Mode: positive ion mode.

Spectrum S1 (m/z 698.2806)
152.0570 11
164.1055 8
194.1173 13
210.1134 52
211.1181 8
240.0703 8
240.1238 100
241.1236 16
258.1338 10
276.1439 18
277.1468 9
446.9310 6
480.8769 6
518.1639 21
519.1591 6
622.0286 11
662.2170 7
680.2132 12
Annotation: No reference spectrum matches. Formula candidates: C36H44NO13+, score 0.10. Eluted at 15.7 min.

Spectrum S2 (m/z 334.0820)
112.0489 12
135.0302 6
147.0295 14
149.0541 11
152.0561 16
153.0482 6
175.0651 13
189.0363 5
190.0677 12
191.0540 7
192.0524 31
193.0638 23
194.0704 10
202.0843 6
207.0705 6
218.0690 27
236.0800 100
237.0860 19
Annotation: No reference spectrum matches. Formula candidates: C10H16N5O6S+, score 0.14; C11H17N3O7P+, score 0.12. Precursor loses C2H8NO4P to 193.0638. Low-mass fragments fit 112.0489 C4H6N3O+. Eluted at 16.1 min.

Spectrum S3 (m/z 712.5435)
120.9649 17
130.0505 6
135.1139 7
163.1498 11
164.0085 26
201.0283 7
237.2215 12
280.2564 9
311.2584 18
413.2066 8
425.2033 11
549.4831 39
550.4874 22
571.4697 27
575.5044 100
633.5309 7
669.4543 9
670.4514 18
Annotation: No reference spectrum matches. No formula scored well. Precursor loses C6H10O5 to 550.4874. Low-mass fragments fit 163.1498 C12H19+. Eluted at 18.9 min.

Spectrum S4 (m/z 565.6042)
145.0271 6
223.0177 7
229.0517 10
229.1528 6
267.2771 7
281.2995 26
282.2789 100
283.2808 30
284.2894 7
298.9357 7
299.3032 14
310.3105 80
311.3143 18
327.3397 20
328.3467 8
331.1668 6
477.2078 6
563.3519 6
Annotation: Ion C37H77N2O+, likely [M+H]+ of C37H76N2O; structure open. A better scan would help confirm this. Eluted at 19.8 min.
Peak assignments: 327.3397: C20H43N2O+; 310.3105: C20H40NO+; 299.3032: C18H39N2O+; 282.2789: C18H36NO+; 267.2771: C17H35N2+

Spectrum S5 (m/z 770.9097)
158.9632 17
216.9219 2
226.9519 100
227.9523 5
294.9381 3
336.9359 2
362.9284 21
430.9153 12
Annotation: Likely salt cluster ion: C12H22O20P2Na8K+. Eluted at 20.2 min.

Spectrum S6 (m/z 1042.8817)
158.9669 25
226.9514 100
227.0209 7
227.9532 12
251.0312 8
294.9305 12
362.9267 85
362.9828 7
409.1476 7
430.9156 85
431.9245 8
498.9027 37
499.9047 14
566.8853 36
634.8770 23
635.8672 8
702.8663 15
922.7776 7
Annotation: Likely salt cluster ion: C18H32O28P2Na9K2+. Eluted at 20.3 min.

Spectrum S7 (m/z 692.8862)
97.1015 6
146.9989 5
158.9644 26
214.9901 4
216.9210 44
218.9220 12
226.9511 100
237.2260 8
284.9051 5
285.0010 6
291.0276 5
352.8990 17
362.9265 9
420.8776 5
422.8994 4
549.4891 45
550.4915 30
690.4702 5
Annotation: Likely inorganic or metal-containing ion. A better scan would help confirm this. Eluted at 20.4 min.

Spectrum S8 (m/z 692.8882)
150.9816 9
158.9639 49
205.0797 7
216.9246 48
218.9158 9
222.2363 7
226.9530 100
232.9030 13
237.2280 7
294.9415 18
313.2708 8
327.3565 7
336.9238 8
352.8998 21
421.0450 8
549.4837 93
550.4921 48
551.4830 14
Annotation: Likely inorganic or metal-containing ion. A better scan would help confirm this. Eluted at 20.4 min.

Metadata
Source given for the study: Colostethus panamansis
MS platform: maXis
Sample metadata: medium: R2A broth; extract: ethyl acetate; setting: ventral skin
Title: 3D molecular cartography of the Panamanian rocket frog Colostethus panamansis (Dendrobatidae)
